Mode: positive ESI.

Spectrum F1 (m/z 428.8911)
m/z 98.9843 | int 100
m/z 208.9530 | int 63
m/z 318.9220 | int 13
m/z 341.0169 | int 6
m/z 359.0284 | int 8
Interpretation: Ion formula C9H16Cl6O4P+; adduct and structure open. Retention time: 6.9 min.

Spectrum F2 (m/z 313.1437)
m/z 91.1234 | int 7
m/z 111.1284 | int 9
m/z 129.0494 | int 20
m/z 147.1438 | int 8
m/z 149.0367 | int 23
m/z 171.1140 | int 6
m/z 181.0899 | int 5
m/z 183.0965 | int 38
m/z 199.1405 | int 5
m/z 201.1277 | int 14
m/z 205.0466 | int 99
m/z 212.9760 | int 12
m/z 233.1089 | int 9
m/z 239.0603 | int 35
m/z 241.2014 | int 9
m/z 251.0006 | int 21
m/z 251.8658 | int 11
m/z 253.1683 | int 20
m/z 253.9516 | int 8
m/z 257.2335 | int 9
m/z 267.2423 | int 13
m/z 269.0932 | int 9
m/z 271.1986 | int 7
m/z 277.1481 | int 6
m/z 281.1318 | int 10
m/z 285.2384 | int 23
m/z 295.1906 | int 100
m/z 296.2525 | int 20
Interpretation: Ion formula C19H21O4+; adduct and structure open. A better scan would help confirm this. Some main peaks are unassigned, so the spectrum may be mixed. Retention time: 7.4 min.

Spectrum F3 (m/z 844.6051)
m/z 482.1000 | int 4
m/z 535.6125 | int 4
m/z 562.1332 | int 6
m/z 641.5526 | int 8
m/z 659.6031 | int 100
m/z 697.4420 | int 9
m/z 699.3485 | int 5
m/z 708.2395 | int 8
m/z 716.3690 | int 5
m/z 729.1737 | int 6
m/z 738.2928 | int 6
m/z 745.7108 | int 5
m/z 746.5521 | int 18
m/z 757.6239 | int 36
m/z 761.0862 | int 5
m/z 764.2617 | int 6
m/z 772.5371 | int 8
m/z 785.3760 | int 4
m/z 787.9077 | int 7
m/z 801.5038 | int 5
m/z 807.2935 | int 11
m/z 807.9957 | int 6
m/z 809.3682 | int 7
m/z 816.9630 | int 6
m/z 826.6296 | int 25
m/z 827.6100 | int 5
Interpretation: C46H87NO10P+; most likely C46H86NO10P as [M+H]+. No structure assigned. Class: Glycerophospholipids. Confidence 0.77. Retention time: 6.8 min.

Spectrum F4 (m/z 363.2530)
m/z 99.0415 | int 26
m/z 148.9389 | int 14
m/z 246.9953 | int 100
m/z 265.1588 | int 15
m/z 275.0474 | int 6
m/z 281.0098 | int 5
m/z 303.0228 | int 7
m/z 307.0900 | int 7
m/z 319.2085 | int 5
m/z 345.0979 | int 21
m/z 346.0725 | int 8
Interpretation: Ion formula C22H35O4+; adduct and structure open. A better scan would help confirm this. Some main peaks are unassigned, so the spectrum may be mixed. Retention time: 7.3 min.

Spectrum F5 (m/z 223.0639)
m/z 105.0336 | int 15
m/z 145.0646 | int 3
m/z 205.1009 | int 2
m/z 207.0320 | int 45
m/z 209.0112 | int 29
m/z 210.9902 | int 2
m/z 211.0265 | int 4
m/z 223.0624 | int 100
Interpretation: Reads as siloxane background ion. Confidence 0.95. Retention time: 7.4 min.

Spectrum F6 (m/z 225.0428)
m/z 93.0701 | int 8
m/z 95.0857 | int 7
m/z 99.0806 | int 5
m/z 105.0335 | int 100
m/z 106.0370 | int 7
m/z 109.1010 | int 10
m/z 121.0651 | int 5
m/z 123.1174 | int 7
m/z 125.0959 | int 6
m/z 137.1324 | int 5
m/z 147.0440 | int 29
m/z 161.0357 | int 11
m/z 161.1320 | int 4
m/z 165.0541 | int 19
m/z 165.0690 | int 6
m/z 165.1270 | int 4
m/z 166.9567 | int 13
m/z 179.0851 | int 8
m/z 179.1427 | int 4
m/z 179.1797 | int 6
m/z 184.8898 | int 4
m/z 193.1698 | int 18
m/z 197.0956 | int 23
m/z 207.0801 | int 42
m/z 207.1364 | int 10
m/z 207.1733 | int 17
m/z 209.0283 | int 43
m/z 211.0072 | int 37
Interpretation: By mass alone: 121.0651 C8H9O+, 99.0806 C6H11O+, 93.0701 C7H9+. No formula scored well. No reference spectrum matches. Retention time: 6.6 min.

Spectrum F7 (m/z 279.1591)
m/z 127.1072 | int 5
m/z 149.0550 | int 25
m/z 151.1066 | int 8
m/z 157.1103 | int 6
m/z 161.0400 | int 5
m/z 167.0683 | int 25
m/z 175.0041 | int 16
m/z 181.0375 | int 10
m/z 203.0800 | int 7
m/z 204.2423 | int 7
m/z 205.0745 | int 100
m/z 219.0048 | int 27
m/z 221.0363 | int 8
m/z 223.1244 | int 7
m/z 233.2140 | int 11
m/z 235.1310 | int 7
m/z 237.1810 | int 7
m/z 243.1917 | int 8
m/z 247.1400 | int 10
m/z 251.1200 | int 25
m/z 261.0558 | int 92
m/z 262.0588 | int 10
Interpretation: Best ion formula, uncertain: C16H23O4+. A better scan would help confirm this. Some main peaks are unassigned, so the spectrum may be mixed. Retention time: 7.2 min.

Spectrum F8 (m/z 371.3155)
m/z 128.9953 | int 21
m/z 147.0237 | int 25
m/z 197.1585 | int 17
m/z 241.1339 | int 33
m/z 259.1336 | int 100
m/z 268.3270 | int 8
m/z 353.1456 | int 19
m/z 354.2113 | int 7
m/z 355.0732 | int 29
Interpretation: Ion formula C22H43O4+; adduct and structure open. A better scan would help confirm this. Some main peaks are unassigned, so the spectrum may be mixed. Retention time: 6.7 min.

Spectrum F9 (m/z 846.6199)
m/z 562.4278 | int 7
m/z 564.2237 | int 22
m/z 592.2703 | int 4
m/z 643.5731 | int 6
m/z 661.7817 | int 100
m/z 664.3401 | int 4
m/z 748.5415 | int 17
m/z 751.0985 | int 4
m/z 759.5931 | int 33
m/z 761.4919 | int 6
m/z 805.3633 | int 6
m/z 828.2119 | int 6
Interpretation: Best ion formula, uncertain: C46H89NO10P+. A better scan would help confirm this. Some main peaks are unassigned, so the spectrum may be mixed. Retention time: 6.9 min.

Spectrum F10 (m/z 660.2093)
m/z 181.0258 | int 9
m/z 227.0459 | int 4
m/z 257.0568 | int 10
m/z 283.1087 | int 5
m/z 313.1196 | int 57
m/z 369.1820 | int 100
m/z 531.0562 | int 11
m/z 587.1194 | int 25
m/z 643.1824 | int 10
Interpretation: Ranked ion formulas (unconfirmed): C32H36N3NaO9P+ (score 0.39, explains 100%). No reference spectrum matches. Retention time: 7.2 min.

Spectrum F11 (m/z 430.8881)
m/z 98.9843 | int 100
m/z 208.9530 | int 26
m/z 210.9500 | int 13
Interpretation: Reads as inorganic or metal-containing ion. Confidence 0.80. Retention time: 6.7 min.

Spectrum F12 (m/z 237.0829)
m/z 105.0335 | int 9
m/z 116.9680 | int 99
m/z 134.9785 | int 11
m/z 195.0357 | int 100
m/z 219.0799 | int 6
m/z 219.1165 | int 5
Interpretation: Probably not a sample metabolite as such: calcium adduct ion, CaC8H21O3S+. A better scan would help confirm this. Confidence 0.91. Retention time: 7.4 min.

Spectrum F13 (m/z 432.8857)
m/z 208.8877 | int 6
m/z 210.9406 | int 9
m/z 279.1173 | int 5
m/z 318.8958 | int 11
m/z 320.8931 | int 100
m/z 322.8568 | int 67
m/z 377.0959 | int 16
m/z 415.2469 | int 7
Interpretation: Reads as inorganic or metal-containing ion. A better scan would help confirm this. Confidence 0.78. Retention time: 7.5 min.

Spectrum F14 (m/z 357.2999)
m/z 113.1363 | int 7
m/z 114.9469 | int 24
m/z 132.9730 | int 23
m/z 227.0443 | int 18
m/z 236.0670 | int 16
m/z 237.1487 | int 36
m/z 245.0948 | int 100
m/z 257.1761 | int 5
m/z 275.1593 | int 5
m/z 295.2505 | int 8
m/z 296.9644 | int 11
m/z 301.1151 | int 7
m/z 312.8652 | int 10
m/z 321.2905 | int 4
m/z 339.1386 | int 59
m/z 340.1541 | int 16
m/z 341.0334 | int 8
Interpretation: Best ion formula, uncertain: C21H41O4+. Some main peaks are unassigned, so the spectrum may be mixed. Retention time: 7.2 min.

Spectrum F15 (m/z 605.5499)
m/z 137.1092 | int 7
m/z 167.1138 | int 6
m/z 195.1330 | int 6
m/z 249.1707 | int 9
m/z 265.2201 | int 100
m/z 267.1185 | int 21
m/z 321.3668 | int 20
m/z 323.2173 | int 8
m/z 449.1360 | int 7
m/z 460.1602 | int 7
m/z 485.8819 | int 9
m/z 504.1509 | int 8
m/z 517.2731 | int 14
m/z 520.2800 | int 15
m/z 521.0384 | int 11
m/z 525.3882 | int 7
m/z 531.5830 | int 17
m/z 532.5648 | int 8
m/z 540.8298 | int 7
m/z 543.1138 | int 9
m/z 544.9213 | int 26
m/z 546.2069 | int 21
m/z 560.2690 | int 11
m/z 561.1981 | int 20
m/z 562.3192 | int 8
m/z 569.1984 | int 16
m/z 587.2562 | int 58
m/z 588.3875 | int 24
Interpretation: Ion formula C39H73O4+; adduct and structure open. A better scan would help confirm this. Retention time: 6.8 min.

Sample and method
Species: Homo sapiens
Acquired on: LTQ Orbitrap Velos
Preparation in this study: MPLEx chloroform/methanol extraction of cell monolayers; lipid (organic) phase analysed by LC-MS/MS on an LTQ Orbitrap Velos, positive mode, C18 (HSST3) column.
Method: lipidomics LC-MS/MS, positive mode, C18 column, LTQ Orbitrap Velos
Material: cultured lung cells, lipid extract
Time: 36 h
Strain: Calu-3
Treatment: mock infection
Extract: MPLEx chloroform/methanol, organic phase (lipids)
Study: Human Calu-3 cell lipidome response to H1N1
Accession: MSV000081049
